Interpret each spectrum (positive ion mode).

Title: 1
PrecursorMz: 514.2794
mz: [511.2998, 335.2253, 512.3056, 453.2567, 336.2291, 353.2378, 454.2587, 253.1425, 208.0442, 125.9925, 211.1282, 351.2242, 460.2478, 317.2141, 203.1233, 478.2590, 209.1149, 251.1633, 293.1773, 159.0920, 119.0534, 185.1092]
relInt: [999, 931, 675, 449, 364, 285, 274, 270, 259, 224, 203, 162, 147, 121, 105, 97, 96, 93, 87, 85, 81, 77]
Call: Precursor loses 3 H2O to 460.2478. Small ions: 159.0920 C10H11N2+. No confident formula. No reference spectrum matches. RT = 209 s

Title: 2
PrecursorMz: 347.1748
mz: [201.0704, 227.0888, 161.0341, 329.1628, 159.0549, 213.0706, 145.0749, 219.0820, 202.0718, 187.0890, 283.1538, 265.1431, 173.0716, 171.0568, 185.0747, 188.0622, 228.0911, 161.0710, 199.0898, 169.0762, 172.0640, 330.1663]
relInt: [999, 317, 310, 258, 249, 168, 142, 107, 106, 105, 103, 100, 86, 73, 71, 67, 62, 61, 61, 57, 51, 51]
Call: Precursor loses H2O to 329.1628. Small ions: 169.0762 C11H9N2+, 161.0341 C8H5N2O2+, 159.0549 C9H7N2O+. No confident formula. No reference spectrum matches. RT = 215 s

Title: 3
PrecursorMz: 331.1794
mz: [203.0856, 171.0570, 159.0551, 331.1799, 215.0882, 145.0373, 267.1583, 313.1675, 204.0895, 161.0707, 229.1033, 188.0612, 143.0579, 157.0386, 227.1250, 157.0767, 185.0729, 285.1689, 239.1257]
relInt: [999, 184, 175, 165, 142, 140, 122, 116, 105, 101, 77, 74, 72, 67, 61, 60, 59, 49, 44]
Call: Precursor loses H2O to 313.1675. Ranked ion formulas (unconfirmed): C15H28N2O4P+ (score 0.66, explains 57%). The first would be C15H27N2O4P as [M+H]+. Under C15H28N2O4P+: main product ions: 313.1675 C15H26N2O3P+, 161.0707 C9H9N2O+, 159.0551 C9H7N2O+, 143.0579 C2H12N2O3P+. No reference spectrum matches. RT = 241 s

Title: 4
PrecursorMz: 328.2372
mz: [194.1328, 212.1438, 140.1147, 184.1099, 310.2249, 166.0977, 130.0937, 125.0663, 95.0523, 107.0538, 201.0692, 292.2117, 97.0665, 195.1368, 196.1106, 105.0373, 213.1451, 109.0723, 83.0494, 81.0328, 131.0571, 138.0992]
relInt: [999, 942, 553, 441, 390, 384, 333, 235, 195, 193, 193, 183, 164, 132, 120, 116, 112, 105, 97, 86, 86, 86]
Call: Precursor loses H2O to 310.2249. Small ions: 166.0977 C8H12N3O+, 83.0494 C5H7O+. No confident formula. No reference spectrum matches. RT = 215 s

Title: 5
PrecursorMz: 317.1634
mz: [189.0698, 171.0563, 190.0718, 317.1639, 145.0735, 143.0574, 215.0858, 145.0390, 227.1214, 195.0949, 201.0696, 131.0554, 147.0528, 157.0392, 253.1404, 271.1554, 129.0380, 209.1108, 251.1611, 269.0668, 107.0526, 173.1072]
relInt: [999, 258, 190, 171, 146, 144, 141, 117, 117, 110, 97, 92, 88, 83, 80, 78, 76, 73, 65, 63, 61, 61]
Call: Small ions: 173.1072 C11H13N2+, 157.0392 C9H5N2O+. Ranked ion formulas (unconfirmed): C14H26N2O4P+ (score 0.09, explains 42%). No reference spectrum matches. RT = 232 s

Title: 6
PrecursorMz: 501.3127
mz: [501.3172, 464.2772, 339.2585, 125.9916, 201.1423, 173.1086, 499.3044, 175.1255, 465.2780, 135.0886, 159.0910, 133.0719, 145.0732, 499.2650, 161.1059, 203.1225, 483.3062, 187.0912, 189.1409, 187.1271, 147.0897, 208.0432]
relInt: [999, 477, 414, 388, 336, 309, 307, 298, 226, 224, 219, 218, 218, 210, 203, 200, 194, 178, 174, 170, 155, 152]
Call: Precursor loses C6H10O5 to 339.2585. No confident formula. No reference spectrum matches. RT = 234 s

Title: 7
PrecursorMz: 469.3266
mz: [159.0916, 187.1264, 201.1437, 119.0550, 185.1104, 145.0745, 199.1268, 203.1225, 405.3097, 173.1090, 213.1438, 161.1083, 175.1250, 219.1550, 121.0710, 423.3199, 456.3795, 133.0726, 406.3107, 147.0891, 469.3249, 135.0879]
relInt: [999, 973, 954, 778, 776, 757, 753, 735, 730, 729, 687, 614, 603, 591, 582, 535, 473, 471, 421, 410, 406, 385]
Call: Precursor loses CH2O2 to 423.3199, CH2O2 + H2O to 405.3097. Small ions: 159.0916 C10H11N2+. Possible markers: 159.0916 (tryptophan immonium). No confident formula. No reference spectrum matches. RT = 239 s

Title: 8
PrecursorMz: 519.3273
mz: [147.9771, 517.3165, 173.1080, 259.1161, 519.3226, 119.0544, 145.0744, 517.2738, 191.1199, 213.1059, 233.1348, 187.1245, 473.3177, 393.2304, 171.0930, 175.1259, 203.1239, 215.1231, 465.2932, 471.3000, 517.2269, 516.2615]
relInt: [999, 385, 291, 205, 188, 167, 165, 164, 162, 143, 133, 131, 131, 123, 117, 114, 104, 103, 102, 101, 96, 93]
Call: No confident formula. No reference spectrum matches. RT = 224 s

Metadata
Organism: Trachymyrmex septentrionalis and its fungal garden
Mass spectrometer: impact HD
Study design: Extracts of Trachymyrmex septentrionalis fungus gardens were collected on sampling trips in New Jersey (2017) and North Carolina (2019) and profiled by LC-MS/MS. The design is observational, comparing sampling region and garden chamber, with blanks, QC and standards included.
Extract: dichloromethane:methanol 2:1
Material: fungus garden
Latitude and longitude as deposited: 39.87 N, 74.53 W
Project: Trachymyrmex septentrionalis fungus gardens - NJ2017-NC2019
